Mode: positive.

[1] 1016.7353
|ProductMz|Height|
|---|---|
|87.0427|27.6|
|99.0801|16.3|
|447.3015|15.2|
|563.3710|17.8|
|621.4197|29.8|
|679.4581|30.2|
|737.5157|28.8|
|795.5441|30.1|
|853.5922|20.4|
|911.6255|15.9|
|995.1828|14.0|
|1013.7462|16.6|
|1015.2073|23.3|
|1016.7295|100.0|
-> By mass alone: 99.0801 C6H11O+, 87.0427 C4H7O2+. Formula: undetermined. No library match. Elutes at 620 s.

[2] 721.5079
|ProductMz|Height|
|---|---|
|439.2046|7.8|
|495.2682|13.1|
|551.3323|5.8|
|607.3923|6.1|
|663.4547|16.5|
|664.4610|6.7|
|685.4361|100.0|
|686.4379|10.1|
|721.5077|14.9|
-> Ion formula probably C44H70N2O4P+. Another ion of the same compound would help confirm this. Some main peaks are unassigned, so the spectrum may be mixed. Elutes at 619 s.

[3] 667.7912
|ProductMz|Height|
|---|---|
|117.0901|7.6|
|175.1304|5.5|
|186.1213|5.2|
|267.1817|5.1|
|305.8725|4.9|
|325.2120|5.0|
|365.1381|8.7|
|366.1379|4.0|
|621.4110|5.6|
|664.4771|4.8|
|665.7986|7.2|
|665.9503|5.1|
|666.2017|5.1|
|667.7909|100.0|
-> Likely inorganic or metal-containing ion. This scan alone may not settle the call. Elutes at 596 s.

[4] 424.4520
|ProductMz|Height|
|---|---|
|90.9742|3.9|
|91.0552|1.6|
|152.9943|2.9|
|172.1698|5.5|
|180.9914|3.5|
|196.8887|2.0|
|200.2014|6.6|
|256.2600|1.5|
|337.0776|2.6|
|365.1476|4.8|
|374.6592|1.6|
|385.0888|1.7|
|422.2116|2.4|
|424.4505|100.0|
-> Ion formula probably C28H58NO+. This scan alone may not settle the call. Elutes at 598 s.

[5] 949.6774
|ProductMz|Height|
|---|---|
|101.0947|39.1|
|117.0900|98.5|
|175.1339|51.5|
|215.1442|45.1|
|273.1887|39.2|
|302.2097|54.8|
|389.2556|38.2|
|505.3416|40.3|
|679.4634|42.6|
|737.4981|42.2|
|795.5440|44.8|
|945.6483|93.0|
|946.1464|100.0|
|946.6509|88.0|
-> Formula: undetermined. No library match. Elutes at 587 s.

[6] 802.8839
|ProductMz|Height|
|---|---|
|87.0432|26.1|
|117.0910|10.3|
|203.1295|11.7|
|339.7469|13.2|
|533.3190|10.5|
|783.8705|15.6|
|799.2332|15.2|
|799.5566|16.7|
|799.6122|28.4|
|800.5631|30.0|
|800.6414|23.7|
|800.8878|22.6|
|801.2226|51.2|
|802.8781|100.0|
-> By mass alone: 117.0910 C6H13O2+, 87.0432 C4H7O2+. Formula: undetermined. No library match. Elutes at 606 s.

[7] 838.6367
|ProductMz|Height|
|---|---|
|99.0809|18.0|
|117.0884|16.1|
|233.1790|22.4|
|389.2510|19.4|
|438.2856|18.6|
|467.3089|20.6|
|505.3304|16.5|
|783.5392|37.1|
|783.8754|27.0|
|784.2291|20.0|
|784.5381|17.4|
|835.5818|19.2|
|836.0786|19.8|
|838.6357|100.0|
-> Ion formula probably C46H89NNaO10+. Another ion of the same compound would help confirm this. Elutes at 595 s.

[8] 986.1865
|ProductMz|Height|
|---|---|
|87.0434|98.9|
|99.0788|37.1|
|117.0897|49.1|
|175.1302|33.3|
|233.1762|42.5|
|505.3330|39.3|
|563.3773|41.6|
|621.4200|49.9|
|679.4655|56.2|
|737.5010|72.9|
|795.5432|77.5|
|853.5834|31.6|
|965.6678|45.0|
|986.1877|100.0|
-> By mass alone: 87.0434 C4H7O2+. Formula: undetermined. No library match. Elutes at 601 s.

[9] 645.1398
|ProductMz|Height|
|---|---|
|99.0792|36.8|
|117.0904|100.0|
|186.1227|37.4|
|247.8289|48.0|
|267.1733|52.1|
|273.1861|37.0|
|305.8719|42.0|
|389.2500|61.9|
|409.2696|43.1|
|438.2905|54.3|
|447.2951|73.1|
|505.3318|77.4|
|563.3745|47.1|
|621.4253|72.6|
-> By mass alone: 117.0904 C6H13O2+. Formula: undetermined. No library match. Elutes at 589 s.

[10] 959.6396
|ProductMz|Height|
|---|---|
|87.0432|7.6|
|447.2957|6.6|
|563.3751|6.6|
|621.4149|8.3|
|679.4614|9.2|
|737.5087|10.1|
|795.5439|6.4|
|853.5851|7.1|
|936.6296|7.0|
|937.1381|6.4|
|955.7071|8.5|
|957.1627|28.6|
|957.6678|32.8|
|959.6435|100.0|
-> By mass alone: 87.0432 C4H7O2+. Formula: undetermined. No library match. Elutes at 591 s.

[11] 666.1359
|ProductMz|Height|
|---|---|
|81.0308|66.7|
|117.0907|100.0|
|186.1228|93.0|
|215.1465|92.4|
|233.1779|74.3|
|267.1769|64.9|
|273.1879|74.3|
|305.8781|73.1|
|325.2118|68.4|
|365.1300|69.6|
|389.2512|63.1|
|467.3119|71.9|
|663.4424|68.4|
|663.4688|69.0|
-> Ion formula probably C21H30N7O14P2+. This scan alone may not settle the call. Elutes at 596 s.

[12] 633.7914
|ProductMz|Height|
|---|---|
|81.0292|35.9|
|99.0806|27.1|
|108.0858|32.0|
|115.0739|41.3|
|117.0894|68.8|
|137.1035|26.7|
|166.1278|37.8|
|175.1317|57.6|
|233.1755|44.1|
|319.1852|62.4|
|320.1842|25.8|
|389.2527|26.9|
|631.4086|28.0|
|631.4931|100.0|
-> By mass alone: 99.0806 C6H11O+. Formula: undetermined. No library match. Elutes at 587 s.

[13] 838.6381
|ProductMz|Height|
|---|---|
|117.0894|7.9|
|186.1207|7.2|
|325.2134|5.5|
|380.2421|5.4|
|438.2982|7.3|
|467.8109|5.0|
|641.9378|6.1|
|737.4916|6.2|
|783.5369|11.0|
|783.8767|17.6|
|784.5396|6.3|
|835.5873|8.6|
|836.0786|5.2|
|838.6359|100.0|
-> Ion formula probably C46H89NNaO10+. Another ion of the same compound would help confirm this. Elutes at 594 s.

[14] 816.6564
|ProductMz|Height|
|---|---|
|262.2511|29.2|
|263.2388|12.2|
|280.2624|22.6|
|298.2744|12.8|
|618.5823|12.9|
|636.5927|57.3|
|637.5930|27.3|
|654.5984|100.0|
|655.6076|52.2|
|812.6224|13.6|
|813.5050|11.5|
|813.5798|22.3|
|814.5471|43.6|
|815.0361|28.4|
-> A weak lead: HexCer 40:1;O4, C46H89NO10, [M+H]+. This scan alone may not settle the call. Elutes at 593 s.
Peaks:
  654.5984 = C40H80NO5+
  280.2624 = C18H34NO+
  262.2511 = C18H32N+

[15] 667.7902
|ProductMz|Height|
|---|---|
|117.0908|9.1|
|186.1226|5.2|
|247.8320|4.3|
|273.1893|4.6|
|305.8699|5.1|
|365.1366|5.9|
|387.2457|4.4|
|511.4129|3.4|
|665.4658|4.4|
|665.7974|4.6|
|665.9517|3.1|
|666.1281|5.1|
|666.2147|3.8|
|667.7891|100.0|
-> Likely inorganic or metal-containing ion. This scan alone may not settle the call. Elutes at 597 s.

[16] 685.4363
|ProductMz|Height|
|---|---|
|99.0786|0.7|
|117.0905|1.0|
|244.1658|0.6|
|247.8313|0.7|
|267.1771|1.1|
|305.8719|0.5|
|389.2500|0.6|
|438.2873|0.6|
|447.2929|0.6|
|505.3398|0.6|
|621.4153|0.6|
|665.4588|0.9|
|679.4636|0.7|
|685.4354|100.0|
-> Ion formula probably C42H63NaO4P+. Another ion of the same compound would help confirm this. Elutes at 617 s.

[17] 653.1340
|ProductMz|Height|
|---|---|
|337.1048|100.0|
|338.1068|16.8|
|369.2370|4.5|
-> Candidate ion formulas, none certain: C28H29O18+, score 0.79. The first would be C28H28O18 as [M+H]+. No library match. Elutes at 602 s.

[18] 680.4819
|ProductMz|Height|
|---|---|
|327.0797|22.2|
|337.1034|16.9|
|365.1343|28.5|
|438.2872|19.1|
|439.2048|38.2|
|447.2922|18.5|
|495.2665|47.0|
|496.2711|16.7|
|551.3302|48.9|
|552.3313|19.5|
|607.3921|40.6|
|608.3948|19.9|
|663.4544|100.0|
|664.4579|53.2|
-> Ion formula probably C42H67NO4P+. This scan alone may not settle the call. Elutes at 619 s.

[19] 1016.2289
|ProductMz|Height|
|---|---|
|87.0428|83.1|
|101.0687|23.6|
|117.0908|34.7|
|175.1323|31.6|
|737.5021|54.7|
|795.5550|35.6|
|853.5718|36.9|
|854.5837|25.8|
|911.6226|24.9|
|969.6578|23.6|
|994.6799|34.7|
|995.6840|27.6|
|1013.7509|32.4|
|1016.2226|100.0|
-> By mass alone: 117.0908 C6H13O2+, 87.0428 C4H7O2+. Formula: undetermined. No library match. Elutes at 613 s.

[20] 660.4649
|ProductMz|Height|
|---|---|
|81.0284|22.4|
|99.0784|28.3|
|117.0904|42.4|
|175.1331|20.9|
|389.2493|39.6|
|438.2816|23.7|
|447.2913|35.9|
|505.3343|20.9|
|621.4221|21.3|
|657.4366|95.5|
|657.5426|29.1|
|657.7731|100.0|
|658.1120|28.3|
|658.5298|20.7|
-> By mass alone: 117.0904 C6H13O2+. Formula: undetermined. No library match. Elutes at 598 s.

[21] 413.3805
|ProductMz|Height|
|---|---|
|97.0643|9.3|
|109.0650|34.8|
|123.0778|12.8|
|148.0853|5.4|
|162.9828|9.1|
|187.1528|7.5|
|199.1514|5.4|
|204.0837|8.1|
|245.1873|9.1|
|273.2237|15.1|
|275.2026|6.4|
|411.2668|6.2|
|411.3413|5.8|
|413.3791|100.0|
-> By mass alone: 148.0853 C8H10N3+, 97.0643 C6H9O+. Formula: undetermined. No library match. Elutes at 591 s.

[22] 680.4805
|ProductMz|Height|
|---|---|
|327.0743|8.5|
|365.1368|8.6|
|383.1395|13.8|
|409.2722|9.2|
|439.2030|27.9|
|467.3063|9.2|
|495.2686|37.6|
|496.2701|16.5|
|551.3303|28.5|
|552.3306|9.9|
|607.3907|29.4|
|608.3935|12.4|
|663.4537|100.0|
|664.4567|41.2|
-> Ion formula probably C42H67NO4P+. Elutes at 618 s.

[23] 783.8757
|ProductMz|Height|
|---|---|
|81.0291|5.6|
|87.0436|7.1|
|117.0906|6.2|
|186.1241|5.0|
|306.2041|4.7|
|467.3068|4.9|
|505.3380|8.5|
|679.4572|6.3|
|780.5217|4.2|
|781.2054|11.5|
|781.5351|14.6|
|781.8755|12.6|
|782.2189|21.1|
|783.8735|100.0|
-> By mass alone: 117.0906 C6H13O2+, 87.0436 C4H7O2+. Formula: undetermined. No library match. Elutes at 587 s.

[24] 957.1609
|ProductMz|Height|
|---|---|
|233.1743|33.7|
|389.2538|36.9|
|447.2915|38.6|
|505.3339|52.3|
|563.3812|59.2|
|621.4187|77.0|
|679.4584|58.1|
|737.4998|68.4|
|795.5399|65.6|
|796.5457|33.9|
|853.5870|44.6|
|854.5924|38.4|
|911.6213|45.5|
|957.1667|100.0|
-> Formula: undetermined. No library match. Elutes at 590 s.

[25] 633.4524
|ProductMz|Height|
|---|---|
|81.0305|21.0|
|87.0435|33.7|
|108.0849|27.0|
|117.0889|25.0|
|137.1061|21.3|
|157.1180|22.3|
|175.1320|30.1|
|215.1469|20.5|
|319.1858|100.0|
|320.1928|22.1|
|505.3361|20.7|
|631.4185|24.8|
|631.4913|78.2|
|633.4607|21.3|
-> By mass alone: 137.1061 C8H13N2+, 87.0435 C4H7O2+. Formula: undetermined. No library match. Elutes at 587 s.

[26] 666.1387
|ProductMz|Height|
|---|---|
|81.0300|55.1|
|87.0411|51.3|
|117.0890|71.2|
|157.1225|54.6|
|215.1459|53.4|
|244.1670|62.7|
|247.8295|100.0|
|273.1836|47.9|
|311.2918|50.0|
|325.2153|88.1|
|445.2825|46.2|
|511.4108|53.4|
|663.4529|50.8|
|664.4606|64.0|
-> Likely inorganic or metal-containing ion. This scan alone may not settle the call. Elutes at 597 s.

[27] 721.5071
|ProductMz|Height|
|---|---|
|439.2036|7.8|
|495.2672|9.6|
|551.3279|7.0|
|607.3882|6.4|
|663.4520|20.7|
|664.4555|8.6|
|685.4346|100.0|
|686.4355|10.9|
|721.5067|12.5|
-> Ion formula probably C44H70N2O4P+. Another ion of the same compound would help confirm this. Some main peaks are unassigned, so the spectrum may be mixed. Elutes at 617 s.

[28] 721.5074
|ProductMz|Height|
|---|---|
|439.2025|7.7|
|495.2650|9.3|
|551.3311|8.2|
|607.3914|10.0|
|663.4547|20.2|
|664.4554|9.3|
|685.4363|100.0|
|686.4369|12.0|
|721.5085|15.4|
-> Ion formula probably C44H70N2O4P+. Another ion of the same compound would help confirm this. Some main peaks are unassigned, so the spectrum may be mixed. Elutes at 618 s.

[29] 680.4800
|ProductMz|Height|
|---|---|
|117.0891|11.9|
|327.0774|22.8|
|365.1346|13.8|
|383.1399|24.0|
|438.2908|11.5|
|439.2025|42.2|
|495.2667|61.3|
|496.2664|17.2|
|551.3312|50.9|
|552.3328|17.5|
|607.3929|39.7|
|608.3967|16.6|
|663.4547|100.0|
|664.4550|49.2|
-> Ion formula probably C42H67NO4P+. Elutes at 617 s.

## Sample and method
Organism or sample type: Homo sapiens
Mass spectrometer: maXis
This injection: material: feces
Project: Danone fermentation study
MassIVE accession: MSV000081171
